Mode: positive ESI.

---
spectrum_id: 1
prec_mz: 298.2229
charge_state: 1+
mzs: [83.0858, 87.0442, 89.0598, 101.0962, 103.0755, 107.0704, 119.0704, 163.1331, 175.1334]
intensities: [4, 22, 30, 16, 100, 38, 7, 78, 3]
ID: By mass alone: 163.1331 C8H19O3+, 107.0704 C4H11O3+, 89.0598 C4H9O2+, 87.0442 C4H7O2+. It comes off at 5.9 min.

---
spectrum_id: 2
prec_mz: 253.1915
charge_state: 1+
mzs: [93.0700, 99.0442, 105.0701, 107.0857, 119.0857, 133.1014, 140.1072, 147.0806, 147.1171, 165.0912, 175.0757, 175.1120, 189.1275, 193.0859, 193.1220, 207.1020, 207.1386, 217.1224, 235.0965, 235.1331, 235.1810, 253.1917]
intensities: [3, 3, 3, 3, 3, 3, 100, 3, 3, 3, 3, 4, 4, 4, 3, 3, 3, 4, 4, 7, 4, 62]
assignment: [null, null, null, null, null, null, "C8H14NO+", null, null, null, null, null, null, null, null, null, null, null, null, null, "C14H23N2O+ loss of H2O", "C14H25N2O2+ precursor"]
ID: Tentative composition C14H25N2O2+. The call may need more than this one scan. (p = 0.76). It comes off at 5.2 min.

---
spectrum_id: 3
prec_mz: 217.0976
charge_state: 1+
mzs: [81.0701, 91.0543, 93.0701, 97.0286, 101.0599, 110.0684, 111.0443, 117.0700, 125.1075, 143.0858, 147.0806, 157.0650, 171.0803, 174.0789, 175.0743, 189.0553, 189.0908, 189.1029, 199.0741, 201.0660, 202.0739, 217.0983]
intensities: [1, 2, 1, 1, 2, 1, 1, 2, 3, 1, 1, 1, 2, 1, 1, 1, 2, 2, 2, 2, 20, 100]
assignment: ["C6H9+", "C7H7+", "C7H9+", "C5H5O2+", "C5H9O2+", null, "C6H7O2+", "C9H9+", null, "C11H11+ loss of CH2N2O2", "C10H11O+ loss of C2H2N2O", "C11H9O+ loss of CH4N2O", null, null, null, null, null, "C11H13N2O+ loss of CO", null, "C11H9N2O2+ loss of CH4", "C11H10N2O2+•", "C12H13N2O2+ precursor"]
ID: Tentative composition C12H13N2O2+. (p = 0.62). It comes off at 5.0 min.

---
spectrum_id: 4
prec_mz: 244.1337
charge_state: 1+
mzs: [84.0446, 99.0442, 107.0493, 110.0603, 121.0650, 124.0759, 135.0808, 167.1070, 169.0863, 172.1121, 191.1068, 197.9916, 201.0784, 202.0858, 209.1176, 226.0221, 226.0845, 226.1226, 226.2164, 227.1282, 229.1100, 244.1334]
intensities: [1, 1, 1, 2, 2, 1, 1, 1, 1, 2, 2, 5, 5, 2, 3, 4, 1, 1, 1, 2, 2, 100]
assignment: ["C4H6NO+", "C5H7O2+", "C7H7O+", "C6H8NO+", "C8H9O+", "C7H10NO+", "C9H11O+", "C10H15O2+ loss of C5H3N", null, "C12H14N+ loss of C3H4O2", "C12H15O2+ loss of C3H3N", null, "C12H11NO2+•", "C12H12NO2+ loss of C3H6", null, null, null, "C15H16NO+ loss of H2O", null, null, "C14H15NO2+•", "C15H18NO2+ precursor"]
ID: Tentative composition C15H18NO2+. (p = 0.53). It comes off at 5.1 min.

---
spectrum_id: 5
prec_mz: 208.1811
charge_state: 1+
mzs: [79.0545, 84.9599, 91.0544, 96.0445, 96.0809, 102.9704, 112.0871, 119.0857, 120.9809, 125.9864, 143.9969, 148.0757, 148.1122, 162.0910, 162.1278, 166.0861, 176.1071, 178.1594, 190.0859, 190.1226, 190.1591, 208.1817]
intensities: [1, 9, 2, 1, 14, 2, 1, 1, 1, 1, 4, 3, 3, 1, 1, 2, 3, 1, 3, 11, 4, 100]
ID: By mass alone: 162.1278 C11H16N+, 148.1122 C10H14N+, 119.0857 C9H11+, 112.0871 C5H10N3+, 96.0809 C6H10N+, 91.0544 C7H7+, 79.0545 C6H7+. It comes off at 3.4 min.

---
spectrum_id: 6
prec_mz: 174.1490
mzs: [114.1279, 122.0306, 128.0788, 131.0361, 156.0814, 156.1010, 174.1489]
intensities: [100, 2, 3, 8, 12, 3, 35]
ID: Candidate ion formulas, none certain: C9H20NO2+ (43% of fragment height). Losses from the precursor: C2H4O2 to 114.1279. By mass alone: 114.1279 C7H16N+. It comes off at 2.9 min.

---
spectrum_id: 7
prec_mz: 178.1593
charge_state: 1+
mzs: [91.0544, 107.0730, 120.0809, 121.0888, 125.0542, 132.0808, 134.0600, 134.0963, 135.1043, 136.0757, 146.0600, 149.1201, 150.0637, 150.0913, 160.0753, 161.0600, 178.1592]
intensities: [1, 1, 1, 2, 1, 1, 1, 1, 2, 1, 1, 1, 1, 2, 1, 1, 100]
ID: Tentative composition C12H20N+. The call may need more than this one scan. It comes off at 5.1 min.

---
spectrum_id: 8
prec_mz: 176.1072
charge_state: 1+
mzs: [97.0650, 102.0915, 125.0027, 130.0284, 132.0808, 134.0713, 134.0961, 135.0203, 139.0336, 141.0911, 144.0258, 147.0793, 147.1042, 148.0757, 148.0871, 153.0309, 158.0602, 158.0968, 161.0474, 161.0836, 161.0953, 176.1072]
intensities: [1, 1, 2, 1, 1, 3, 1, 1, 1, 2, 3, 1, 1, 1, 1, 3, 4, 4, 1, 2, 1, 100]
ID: Ion C11H14NO+, likely [M+H]+ of C11H13NO; structure open. It comes off at 2.6 min.

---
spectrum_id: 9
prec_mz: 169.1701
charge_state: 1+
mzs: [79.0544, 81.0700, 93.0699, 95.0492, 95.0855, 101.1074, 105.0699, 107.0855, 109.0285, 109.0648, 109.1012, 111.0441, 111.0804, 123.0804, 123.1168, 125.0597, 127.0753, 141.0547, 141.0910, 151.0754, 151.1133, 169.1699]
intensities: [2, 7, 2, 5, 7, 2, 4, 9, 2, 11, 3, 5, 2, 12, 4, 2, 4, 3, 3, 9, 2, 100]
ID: Losses from the precursor: C5H8 to 101.1074. By mass alone: 123.1168 C9H15+, 109.1012 C8H13+, 101.1074 C5H13N2+, 95.0855 C7H11+, 81.0700 C6H9+. It comes off at 3.8 min.

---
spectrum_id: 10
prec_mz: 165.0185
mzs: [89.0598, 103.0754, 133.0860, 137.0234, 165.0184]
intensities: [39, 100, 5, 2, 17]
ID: Tentative composition C8H5O4+. May be an in-source fragment. Much of the strong signal is not assigned to this ion. It comes off at 2.1 min.

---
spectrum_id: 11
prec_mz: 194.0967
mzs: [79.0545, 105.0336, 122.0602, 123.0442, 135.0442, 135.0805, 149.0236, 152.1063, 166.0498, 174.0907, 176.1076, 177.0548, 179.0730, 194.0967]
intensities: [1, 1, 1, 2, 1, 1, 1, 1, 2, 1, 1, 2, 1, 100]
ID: Losses from the precursor: HF to 174.0907. It comes off at 5.4 min.

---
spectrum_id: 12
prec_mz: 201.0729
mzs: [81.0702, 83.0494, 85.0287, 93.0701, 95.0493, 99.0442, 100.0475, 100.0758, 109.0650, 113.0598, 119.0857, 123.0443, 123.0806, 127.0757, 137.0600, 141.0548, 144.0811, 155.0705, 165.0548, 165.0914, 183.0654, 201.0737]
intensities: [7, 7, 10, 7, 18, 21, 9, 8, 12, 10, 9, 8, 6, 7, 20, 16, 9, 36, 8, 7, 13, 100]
assignment: ["C6H9+", "C5H7O+", "C4H5O2+", "C7H9+", "C6H7O+", "C5H7O2+", null, null, "C7H9O+ loss of H5NaO4", "C6H9O2+ loss of CH5NaO3", null, "C7H7O2+ loss of H7NaO3", null, "C7H11O2+ loss of H3NaO3", null, "C7H9O3+ loss of H5NaO2", null, null, null, null, null, "C7H14NaO5+ precursor"]
ID: Tentative composition C7H14NaO5+. This scan alone may not settle the call. (p = 0.73). It comes off at 2.2 min.

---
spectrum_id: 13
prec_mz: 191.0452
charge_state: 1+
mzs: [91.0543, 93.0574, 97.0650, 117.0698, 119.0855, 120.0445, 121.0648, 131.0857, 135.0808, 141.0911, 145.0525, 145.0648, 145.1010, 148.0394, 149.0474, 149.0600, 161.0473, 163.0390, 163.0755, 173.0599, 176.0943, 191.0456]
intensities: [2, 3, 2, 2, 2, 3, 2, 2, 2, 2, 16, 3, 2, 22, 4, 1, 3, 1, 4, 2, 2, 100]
assignment: ["C7H7+ loss of C2N2O3", "C6H7N+•", null, null, null, "C7H6NO+ loss of C2HNO2", null, null, null, null, null, null, null, "C8H6NO2+ loss of HNCO", "C8H7NO2+•", null, null, null, null, null, null, "C9H7N2O3+ precursor"]
ID: Tentatively Nitroxoline, O=[N+]([O-])c1ccc(O)c2ncccc12 (C9H6N2O3, [M+H]+). Likely class: Quinolines and derivatives. (p = 0.58). It comes off at 3.6 min.
Possible structures for C9H6N2O3 [M+H]+ (probability): Nitroxoline, O=[N+]([O-])c1ccc(O)c2ncccc12 0.58; 4-nitroquinolin-8-ol, O=[N+]([O-])c1ccnc2c(O)cccc12 0.05; 2-ethenyl-4-nitro-1,3-benzoxazole, C=Cc1nc2c([N+](=O)[O-])cccc2o1 0.04; none of these 0.33

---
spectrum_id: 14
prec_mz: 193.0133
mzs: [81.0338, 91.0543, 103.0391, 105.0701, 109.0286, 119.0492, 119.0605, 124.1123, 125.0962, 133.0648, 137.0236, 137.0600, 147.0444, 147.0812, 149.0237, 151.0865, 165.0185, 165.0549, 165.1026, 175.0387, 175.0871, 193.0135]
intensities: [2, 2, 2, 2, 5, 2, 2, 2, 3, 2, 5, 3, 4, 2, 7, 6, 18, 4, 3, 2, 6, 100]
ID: Ion C9H5O5+, likely [M+H]+ of C9H4O5; structure open. It comes off at 2.3 min.

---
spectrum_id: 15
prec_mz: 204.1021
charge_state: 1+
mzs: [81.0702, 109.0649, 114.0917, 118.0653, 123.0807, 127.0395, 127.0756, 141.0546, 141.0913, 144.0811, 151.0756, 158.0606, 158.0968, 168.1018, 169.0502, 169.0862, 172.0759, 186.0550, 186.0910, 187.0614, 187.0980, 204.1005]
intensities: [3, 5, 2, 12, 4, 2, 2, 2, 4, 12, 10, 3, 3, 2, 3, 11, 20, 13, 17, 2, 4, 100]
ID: Losses from the precursor: H2O to 186.0910, CH4O to 172.0759, CH2O2 to 158.0968, C2H4O2 to 144.0811. By mass alone: 158.0968 C11H12N+, 151.0756 C9H11O2+, 144.0811 C10H10N+, 123.0807 C8H11O+, 118.0653 C8H8N+, 109.0649 C7H9O+, 81.0702 C6H9+. It comes off at 2.1 min.

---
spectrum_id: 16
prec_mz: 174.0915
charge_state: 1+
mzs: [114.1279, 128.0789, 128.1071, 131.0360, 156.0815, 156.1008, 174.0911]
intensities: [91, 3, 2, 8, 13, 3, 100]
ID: Ion C11H12NO+, likely [M+H]+ of C11H11NO; structure open. It comes off at 2.9 min.

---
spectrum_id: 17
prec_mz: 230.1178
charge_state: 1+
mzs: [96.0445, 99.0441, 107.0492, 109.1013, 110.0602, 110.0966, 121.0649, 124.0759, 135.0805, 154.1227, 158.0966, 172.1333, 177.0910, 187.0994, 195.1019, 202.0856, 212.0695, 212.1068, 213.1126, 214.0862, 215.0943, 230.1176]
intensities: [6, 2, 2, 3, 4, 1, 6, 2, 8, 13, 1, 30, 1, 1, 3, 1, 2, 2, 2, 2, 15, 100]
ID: Ion C14H16NO2+, likely [M+H]+ of C14H15NO2; structure open. It comes off at 3.8 min.

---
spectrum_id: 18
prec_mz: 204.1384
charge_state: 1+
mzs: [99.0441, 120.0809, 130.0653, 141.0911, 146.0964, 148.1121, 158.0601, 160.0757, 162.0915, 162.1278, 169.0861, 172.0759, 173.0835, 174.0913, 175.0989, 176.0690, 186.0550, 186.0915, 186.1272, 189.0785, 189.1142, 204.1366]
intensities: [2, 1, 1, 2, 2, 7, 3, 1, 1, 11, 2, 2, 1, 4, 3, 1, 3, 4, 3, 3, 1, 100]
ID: Losses from the precursor: H2O to 186.1272, C2H2O to 162.1278. By mass alone: 162.1278 C11H16N+, 148.1121 C10H14N+, 146.0964 C10H12N+, 130.0653 C9H8N+, 120.0809 C8H10N+. It comes off at 3.5 min.

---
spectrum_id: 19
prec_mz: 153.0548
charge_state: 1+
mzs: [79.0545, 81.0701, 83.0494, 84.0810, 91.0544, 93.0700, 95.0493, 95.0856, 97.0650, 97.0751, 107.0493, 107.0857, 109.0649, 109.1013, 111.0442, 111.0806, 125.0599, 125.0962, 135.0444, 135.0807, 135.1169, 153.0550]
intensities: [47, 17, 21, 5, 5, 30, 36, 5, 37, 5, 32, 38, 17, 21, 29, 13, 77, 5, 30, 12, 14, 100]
assignment: ["C6H7+ loss of C2H2O3", "C6H9+ loss of C2O3", "C5H7O+ loss of C3H2O2", null, "C7H7+ loss of CH2O3", null, "C6H7O+ loss of C2H2O2", null, "C6H9O+ loss of C2O2", null, "C7H7O+ loss of CH2O2", null, "C7H9O+ loss of CO2", null, "C6H7O2+ loss of C2H2O", null, "C7H9O2+ loss of CO", null, "C8H7O2+ loss of H2O", null, null, "C8H9O3+ precursor"]
ID: The ion is C8H9O3+. This scan alone may not settle the call. (p = 0.98). It comes off at 2.1 min.

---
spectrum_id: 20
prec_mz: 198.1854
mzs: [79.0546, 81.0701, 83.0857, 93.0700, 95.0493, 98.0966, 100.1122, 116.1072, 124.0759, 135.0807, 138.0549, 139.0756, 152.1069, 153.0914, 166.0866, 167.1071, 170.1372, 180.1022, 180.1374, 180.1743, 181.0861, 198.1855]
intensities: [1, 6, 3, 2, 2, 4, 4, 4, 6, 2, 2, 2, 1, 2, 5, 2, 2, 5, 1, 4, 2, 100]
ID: Tentative composition C12H24NO+. It comes off at 3.1 min.

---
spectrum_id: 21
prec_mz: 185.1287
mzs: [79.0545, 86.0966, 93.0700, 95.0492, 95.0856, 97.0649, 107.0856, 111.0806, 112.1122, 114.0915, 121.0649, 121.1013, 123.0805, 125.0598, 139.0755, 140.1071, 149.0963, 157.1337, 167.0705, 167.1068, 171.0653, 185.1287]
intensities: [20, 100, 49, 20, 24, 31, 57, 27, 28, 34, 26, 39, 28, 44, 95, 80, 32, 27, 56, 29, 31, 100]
assignment: ["C6H7+", "C5H12N+ loss of C4H5NO2", "C7H9+ loss of C2H8N2O2", "C6H7O+ loss of C3H10N2O", "C7H11+ loss of C2H6N2O2", "C6H9O+ loss of C3H8N2O", "C8H11+ loss of CH6N2O2", "C7H11O+ loss of C2H6N2O", "C7H14N+ loss of C2H3NO2", "C6H12NO+ loss of C3H5NO", "C8H9O+ loss of CH8N2O", null, "C8H11O+ loss of CH6N2O", "C7H9O2+ loss of C2H8N2", "C8H11O2+ loss of CH6N2", "C8H14NO+ loss of CH3NO", null, "C8H17N2O+ loss of CO", null, null, null, "C9H17N2O2+ precursor"]
ID: Ion C9H17N2O2+, likely [M+H]+ of C9H16N2O2; structure open. (p = 0.72). It comes off at 3.5 min.

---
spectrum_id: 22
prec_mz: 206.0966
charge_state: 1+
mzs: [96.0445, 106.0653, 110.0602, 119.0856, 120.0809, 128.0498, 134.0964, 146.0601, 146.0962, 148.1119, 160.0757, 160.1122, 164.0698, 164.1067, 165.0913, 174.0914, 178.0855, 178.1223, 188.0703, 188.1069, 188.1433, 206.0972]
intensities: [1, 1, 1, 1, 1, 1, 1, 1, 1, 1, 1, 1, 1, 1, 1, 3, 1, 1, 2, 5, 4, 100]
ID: Losses from the precursor: C6H6 to 128.0498. By mass alone: 128.0498 C9H6N+. It comes off at 3.8 min.

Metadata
Source given for the study: environmental samples
Instrument: Q Exactive
Material: aerosol filter extract
Title: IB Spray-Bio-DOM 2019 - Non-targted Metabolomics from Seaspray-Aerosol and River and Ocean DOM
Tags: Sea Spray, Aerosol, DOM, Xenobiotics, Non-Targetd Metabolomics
